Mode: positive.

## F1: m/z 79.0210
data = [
    (61.011, 19, "C2H5S+ (H2O lost)"),
    (62.018, 4),
    (62.990, 2),
    (63.998, 53),
    (79.021, 100, "precursor")
]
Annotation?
[M+H]+ of C2H6OS: Dimethyl sulfoxide, C[S+](C)[O-]. Estimated probability 0.90. Retention 2.4 min.
Chance of each structure for C2H6OS [M+H]+: Dimethyl sulfoxide, C[S+](C)[O-] (0.90); not listed (0.10)

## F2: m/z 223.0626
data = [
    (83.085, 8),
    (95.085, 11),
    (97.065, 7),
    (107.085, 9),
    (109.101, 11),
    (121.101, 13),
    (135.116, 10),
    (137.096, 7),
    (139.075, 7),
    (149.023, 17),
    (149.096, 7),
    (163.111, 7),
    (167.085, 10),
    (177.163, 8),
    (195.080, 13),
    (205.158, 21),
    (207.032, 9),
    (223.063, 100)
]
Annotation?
By mass alone: 107.085 C8H11+, 97.065 C6H9O+, 95.085 C7H11+, 83.085 C6H11+. Retention 2.4 min.

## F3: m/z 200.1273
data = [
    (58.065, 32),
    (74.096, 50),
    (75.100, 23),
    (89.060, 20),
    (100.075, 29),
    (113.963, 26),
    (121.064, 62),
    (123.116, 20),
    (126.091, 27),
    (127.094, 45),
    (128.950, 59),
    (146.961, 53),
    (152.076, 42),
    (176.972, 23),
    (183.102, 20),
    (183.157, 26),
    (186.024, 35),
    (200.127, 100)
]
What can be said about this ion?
Best ion formula, uncertain: C10H18NO3+. Retention 2.5 min.

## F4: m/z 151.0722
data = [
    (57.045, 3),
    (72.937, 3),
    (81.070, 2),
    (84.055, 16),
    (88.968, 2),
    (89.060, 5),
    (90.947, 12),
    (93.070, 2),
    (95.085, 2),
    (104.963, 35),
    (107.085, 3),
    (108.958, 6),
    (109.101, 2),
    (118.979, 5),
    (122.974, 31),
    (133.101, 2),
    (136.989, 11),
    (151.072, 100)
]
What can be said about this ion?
Best ion formula, uncertain: C7H12NaO2+. This ion alone may not settle the call. Retention 2.4 min.

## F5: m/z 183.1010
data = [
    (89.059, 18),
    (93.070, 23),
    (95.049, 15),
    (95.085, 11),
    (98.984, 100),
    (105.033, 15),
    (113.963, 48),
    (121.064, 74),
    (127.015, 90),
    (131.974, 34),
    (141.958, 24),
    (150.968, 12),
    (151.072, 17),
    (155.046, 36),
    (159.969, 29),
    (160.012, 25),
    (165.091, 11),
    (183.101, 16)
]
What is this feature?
C10H15O3+; most likely C10H14O3 as [M+H]+. No structure assigned. Much of the strong signal is not assigned to this ion. Retention 2.4 min.

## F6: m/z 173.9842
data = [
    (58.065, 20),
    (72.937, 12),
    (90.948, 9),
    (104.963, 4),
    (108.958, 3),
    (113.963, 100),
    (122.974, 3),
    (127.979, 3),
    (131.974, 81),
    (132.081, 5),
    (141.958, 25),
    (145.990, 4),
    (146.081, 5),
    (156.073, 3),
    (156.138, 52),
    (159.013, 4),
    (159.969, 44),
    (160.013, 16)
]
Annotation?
Likely iron adduct ion: FeC4H8NO3+. Estimated probability 0.97. Retention 2.5 min.

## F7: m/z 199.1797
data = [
    (58.065, 11, "C3H8N+"),
    (69.070, 1),
    (71.049, 1),
    (74.096, 21, "C4H12N+"),
    (81.070, 1),
    (83.085, 2),
    (84.081, 3, "C5H10N+"),
    (100.075, 6, "C5H10NO+ (C6H13N lost)"),
    (100.112, 1),
    (111.044, 1),
    (121.101, 1),
    (123.117, 16, "C9H15+ (C2H8N2O lost)"),
    (126.091, 27, "C7H12NO+ (C4H11N lost)"),
    (151.072, 43),
    (163.147, 1),
    (182.154, 11, "C11H20NO+ (NH3 lost)"),
    (184.969, 2),
    (199.180, 100, "precursor")
]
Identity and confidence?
C11H23N2O+; most likely C11H22N2O as [M+H]+. No structure assigned. Estimated probability 0.78. Retention 2.4 min.

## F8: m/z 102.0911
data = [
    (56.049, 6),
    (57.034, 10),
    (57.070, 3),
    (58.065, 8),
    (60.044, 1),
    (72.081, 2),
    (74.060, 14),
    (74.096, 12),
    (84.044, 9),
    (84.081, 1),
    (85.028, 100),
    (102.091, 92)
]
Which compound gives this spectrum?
Best ion formula, uncertain: C5H12NO+. Retention 2.4 min.

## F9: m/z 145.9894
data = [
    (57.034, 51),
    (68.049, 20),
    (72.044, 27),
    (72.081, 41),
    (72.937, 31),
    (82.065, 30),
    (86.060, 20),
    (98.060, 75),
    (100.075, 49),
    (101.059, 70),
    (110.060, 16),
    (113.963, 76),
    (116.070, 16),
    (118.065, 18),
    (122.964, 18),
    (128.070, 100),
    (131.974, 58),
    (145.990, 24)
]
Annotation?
Mass differences fit CH4O to 113.963. Retention 2.4 min.

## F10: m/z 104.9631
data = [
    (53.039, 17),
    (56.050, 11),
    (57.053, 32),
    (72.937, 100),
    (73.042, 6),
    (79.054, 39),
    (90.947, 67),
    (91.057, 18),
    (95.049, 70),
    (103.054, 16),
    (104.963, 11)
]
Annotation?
Likely iron adduct ion: FeCH5O2+. Estimated probability 0.97. Retention 2.4 min.

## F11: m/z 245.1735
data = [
    (57.070, 18, "C4H9+"),
    (73.920, 3),
    (87.044, 18, "C4H7O2+"),
    (99.046, 4),
    (115.039, 100, "C5H7O3+"),
    (126.999, 4),
    (133.049, 11, "C5H9O4+"),
    (197.091, 6),
    (215.102, 5),
    (218.249, 4),
    (220.883, 4),
    (242.974, 4)
]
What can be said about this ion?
C13H25O4+; most likely C13H24O4 as [M+H]+. No structure assigned. Estimated probability 0.80. Retention 2.3 min.

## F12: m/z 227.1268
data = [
    (57.070, 4),
    (69.070, 6, "C5H9+"),
    (81.070, 5, "C6H9+"),
    (83.085, 4, "C6H11+"),
    (89.059, 30, "C4H9O2+"),
    (91.054, 9, "C7H7+"),
    (93.070, 20, "C7H9+"),
    (95.085, 6, "C7H11+"),
    (97.101, 4, "C7H13+"),
    (99.080, 4),
    (109.101, 8, "C8H13+"),
    (121.064, 100, "C8H9O+"),
    (121.101, 5, "C9H13+"),
    (135.117, 7, "C10H15+ (C2H4O4 lost)"),
    (149.132, 4, "C11H17+ (CH2O4 lost)"),
    (165.091, 12, "C10H13O2+ (C2H6O2 lost)"),
    (209.153, 4),
    (227.126, 4, "precursor")
]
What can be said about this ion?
C12H19O4+; most likely C12H18O4 as [M+H]+. No structure assigned. Estimated probability 0.80. Retention 2.4 min.
Chance of each structure for C12H18O4 [M+H]+: 2-[2-(2-phenoxyethoxy)ethoxy]ethanol, OCCOCCOCCOc1ccccc1 (0.42); not listed (0.58)

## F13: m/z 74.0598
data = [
    (56.050, 59, "C3H6N+ (H2O lost)"),
    (57.034, 15, "C3H5O+ (NH3 lost)"),
    (57.070, 1),
    (74.060, 100, "precursor")
]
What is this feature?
C3H8NO+; most likely C3H7NO as [M+H]+. No structure assigned. Estimated probability 0.92. Retention 2.5 min.
Chance of each structure for C3H7NO [M+H]+: Aminoacetone, CC(=O)CN (0.28); not listed (0.72)

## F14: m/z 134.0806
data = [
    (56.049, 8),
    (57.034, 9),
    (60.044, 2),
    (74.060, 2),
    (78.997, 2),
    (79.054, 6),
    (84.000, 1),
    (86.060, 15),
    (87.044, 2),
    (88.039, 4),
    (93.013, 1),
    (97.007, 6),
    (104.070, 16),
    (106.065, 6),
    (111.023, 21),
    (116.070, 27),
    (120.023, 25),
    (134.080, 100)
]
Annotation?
Mass differences fit H2O to 116.070, CH2O to 104.070, C2H6O to 88.039. By mass alone: 116.070 C5H10NO2+, 104.070 C4H10NO2+, 88.039 C3H6NO2+, 87.044 C4H7O2+, 86.060 C4H8NO+, 74.060 C3H8NO+, 60.044 C2H6NO+, 57.034 C3H5O+, 56.049 C3H6N+. Retention 2.5 min.

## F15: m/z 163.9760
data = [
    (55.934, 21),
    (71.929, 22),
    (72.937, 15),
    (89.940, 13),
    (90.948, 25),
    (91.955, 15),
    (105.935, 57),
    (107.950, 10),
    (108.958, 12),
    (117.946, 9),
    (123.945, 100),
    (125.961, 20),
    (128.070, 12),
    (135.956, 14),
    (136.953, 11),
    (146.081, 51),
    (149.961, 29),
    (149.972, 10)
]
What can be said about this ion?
Reads as inorganic or metal-containing ion. Estimated probability 0.80. Retention 2.3 min.

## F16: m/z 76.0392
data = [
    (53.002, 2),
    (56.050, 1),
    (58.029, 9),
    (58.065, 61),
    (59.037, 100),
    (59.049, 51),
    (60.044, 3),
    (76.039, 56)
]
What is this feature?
[M+H]+ of C2H5NO2; best candidate, uncertain: Nitroethane, CC[N+](=O)[O-]. Retention 2.5 min.

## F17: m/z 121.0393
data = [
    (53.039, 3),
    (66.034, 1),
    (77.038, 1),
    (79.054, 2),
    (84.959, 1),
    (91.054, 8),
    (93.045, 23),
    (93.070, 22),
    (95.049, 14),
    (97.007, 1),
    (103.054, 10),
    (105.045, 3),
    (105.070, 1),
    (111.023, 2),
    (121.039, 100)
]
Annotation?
The ion is C6H5N2O+. Retention 2.5 min.

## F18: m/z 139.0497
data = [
    (69.033, 3),
    (69.070, 2),
    (79.054, 2),
    (81.070, 2),
    (83.049, 4, "C5H7O+ (CN2O lost)"),
    (93.045, 1),
    (93.070, 4),
    (95.085, 2),
    (97.051, 1),
    (97.065, 5),
    (111.023, 1),
    (111.080, 1),
    (121.039, 100, "C6H5N2O+ (H2O lost)"),
    (121.065, 2),
    (121.101, 4),
    (125.071, 3),
    (139.050, 10, "precursor")
]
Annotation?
[M+H]+ of C6H6N2O2; best candidate, uncertain: Urocanic acid, O=C(O)C=Cc1cnc[nH]1. Estimated probability 0.63. Retention 2.5 min.
Chance of each structure for C6H6N2O2 [M+H]+: Urocanic acid, O=C(O)C=Cc1cnc[nH]1 (0.63); not listed (0.37)

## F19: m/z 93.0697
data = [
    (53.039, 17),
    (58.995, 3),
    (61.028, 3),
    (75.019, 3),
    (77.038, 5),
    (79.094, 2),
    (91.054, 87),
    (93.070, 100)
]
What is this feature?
The ion is C7H9+. Retention 2.4 min.

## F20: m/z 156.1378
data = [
    (55.054, 1),
    (58.065, 100, "C3H8N+ (C6H10O lost)"),
    (63.071, 1),
    (69.070, 1),
    (72.078, 1),
    (72.081, 1),
    (83.049, 6, "C5H7O+ (C4H11N lost)"),
    (109.967, 2),
    (110.104, 2),
    (111.080, 1),
    (128.107, 1),
    (144.997, 1),
    (156.138, 62, "precursor")
]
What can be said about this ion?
[M+H]+ of C9H17NO; a weak lead is Triacetonamine, CC1(C)CC(=O)CC(C)(C)N1 or something close to it. Estimated probability 0.67. Retention 2.4 min.
Chance of each structure for C9H17NO [M+H]+: Triacetonamine, CC1(C)CC(=O)CC(C)(C)N1 (0.42); not listed (0.58)

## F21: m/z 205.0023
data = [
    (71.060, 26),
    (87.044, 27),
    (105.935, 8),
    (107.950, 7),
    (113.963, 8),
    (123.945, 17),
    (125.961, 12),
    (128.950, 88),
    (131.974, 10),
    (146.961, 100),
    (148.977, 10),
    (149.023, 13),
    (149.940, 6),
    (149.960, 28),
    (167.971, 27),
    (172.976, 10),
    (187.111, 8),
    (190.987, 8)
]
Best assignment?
Reads as inorganic or metal-containing ion. Estimated probability 0.80. Retention 2.5 min.

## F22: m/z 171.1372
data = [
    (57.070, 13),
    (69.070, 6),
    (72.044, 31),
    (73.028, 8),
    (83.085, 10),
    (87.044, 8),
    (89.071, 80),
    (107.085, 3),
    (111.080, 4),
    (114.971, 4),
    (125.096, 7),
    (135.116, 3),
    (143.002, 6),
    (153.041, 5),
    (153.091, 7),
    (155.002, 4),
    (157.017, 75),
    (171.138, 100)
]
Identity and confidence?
C10H19O2+; most likely C10H18O2 as [M+H]+. No structure assigned. Retention 2.4 min.

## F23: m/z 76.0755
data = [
    (53.002, 4),
    (55.243, 1),
    (56.049, 2),
    (58.029, 8),
    (58.065, 100, "C3H8N+ (H2O lost)"),
    (59.037, 88),
    (59.049, 92, "C3H7O+ (NH3 lost)"),
    (60.044, 4),
    (76.075, 85, "precursor")
]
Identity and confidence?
C3H10NO+; most likely C3H9NO as [M+H]+. No structure assigned. Estimated probability 1.00. Retention 2.4 min.
Chance of each structure for C3H9NO [M+H]+: Alaninol, CC(N)CO (0.37); 3-Amino-1-propanol, NCCCO (0.06); 1-Amino-2-propanol, CC(O)CN (0.04); not listed (0.53)

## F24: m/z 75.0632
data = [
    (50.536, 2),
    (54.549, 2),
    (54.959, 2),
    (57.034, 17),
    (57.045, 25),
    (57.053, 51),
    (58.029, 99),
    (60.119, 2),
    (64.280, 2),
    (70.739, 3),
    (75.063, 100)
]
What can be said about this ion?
C3H8NO+; most likely C3H7NO as [M+H]+. No structure assigned. The selected precursor is its M+1 isotope peak. Estimated probability 0.92. Retention 2.4 min.

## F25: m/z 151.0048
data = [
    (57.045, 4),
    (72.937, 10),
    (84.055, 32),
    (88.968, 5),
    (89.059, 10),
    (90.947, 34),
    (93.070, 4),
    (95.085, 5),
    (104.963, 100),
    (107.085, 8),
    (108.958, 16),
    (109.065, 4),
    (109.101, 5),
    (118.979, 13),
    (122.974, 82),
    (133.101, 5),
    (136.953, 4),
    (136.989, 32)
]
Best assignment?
Reads as inorganic or metal-containing ion. Estimated probability 0.80. Retention 2.4 min.

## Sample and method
MS platform: Q Exactive HF
Method: LC-HRMS Q Exactive HF, positive mode
Setting: river, Luxembourg monitoring
Extract: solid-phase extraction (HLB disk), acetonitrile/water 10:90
Material: river surface water
Project: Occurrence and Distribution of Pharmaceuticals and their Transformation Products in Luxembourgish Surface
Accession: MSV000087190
